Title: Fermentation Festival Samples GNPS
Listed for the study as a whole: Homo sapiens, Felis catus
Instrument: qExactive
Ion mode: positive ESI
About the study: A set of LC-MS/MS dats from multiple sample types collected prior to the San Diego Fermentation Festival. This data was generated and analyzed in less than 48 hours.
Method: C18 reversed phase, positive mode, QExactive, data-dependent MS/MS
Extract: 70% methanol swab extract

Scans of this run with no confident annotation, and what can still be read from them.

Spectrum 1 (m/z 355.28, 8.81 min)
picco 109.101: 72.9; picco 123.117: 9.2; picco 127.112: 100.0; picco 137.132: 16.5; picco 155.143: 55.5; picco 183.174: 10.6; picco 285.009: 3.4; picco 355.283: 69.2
Small ions: 137.132 C10H17+, 127.112 C8H15O+, 123.117 C9H15+, 109.101 C8H13+.

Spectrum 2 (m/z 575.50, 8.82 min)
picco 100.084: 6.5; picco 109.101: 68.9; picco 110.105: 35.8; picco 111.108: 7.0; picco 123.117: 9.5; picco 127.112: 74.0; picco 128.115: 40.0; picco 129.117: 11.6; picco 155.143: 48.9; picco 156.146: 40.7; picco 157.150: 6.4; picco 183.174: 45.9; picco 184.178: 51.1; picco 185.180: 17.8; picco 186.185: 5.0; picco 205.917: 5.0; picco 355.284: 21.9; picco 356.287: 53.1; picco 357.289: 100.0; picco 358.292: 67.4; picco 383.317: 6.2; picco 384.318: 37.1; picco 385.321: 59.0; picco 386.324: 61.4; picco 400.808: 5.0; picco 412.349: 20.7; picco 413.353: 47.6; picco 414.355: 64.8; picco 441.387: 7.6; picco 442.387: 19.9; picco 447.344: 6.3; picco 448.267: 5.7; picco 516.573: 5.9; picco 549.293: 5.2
Small ions: 155.143 C10H19O+, 127.112 C8H15O+, 123.117 C9H15+, 109.101 C8H13+.

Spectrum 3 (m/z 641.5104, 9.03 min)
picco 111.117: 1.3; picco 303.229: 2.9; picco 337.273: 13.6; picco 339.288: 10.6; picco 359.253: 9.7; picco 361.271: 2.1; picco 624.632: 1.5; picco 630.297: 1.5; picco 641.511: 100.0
Small ions: 111.117 C8H15+.

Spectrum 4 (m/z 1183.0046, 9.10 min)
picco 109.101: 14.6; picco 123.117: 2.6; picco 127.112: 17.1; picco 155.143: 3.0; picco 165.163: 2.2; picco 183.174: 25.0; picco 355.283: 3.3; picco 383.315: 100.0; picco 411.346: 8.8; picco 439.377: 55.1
Small ions: 127.112 C8H15O+, 109.101 C8H13+.

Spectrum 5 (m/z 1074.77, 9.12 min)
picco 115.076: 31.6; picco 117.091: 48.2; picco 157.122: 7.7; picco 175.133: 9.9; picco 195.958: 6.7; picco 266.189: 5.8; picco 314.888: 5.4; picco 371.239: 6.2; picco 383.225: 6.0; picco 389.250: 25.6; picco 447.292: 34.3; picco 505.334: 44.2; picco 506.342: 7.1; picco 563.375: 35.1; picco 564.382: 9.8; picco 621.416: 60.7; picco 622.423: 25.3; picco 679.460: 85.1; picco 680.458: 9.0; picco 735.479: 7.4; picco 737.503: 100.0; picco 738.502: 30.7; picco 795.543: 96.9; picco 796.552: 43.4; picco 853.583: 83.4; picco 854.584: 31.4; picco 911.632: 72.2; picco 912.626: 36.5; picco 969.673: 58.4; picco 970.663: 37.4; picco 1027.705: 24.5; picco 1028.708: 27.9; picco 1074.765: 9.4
Small ions: 117.091 C6H13O2+, 115.076 C6H11O2+.

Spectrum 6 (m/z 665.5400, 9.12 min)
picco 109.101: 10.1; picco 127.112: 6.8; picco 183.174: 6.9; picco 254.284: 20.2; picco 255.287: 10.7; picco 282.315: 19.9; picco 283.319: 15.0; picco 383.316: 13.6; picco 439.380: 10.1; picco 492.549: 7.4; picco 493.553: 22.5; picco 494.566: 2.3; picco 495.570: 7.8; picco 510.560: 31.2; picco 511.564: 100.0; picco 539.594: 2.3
Small ions: 127.112 C8H15O+, 109.101 C8H13+.

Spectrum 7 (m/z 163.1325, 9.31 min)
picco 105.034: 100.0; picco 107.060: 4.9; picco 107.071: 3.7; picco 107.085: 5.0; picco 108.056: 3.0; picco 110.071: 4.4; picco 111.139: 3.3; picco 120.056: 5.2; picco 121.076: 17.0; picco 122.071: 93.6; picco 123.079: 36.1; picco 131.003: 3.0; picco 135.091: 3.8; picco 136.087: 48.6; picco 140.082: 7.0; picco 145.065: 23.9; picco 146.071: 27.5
Unassigned.

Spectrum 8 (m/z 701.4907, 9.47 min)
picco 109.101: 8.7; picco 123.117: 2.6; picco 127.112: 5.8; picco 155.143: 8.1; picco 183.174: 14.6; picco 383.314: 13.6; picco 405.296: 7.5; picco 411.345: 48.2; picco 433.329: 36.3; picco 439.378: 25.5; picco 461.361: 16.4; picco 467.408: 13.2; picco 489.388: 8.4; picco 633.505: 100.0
Small ions: 127.112 C8H15O+, 109.101 C8H13+.
